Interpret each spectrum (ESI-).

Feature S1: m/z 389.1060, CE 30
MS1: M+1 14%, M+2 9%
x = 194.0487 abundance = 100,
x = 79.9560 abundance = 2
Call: Ion formula probably C12H25N2O8S2-. Estimated probability 0.82. Retention 6.2 min.
Fragment ions: 194.0487 = C6H12NO4S-

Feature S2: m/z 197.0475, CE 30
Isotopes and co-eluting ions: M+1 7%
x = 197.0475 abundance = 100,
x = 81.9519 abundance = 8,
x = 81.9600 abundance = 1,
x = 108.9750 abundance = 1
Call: Likely inorganic or metal-containing ion. Estimated probability 0.80. Retention 6.2 min.

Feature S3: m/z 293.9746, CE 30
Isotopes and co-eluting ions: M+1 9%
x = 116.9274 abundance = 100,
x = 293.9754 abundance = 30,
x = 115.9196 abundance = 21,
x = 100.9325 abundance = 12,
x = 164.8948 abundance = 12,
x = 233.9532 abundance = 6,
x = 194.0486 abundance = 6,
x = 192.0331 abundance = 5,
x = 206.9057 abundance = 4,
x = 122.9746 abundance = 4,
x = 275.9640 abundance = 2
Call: Ion formula probably C8H8NO7S2-. May be an in-source fragment. Some main peaks are unassigned, so the spectrum may be mixed. Retention 6.2 min.

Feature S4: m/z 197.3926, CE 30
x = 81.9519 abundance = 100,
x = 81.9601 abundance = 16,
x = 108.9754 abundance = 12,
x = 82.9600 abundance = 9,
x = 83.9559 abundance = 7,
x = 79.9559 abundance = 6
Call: Likely inorganic or metal-containing ion. Estimated probability 0.80. The spectrum may be mixed. Retention 6.2 min.

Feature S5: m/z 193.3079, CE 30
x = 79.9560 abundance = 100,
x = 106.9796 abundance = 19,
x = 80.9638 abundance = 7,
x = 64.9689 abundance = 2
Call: Likely inorganic or metal-containing ion. Estimated probability 0.80. Retention 6.2 min.

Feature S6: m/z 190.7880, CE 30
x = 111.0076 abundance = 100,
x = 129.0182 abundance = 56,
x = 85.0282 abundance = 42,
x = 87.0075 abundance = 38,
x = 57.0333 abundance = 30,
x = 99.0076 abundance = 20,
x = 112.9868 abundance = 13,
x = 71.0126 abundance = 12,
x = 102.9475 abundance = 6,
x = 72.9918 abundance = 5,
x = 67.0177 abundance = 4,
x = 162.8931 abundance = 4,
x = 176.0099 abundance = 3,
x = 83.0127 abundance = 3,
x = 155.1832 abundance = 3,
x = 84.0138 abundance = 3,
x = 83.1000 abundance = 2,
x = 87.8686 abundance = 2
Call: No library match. Formula: undetermined. Retention 6.2 min.

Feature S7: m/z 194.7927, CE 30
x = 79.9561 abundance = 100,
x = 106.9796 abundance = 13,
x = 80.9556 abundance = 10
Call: Likely inorganic or metal-containing ion. This scan alone may not settle the call. Estimated probability 0.78. The spectrum may be mixed. Retention 6.2 min.

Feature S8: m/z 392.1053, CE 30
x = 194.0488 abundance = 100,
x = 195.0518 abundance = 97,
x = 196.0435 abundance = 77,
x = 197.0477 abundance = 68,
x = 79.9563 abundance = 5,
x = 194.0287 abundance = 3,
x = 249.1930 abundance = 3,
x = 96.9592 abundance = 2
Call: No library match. Candidate ion formulas, none certain: C15H22NO9S-, score 0.15. Retention 6.3 min.

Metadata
Organism: Arabidopsis thaliana
MS platform: Thermo Q Exactive HF hybrid Orbitrap
Method: HILIC amide, negative mode
Material: plant tissue
Project: Arabidopsis Nit1 knockout metabolomics
Repository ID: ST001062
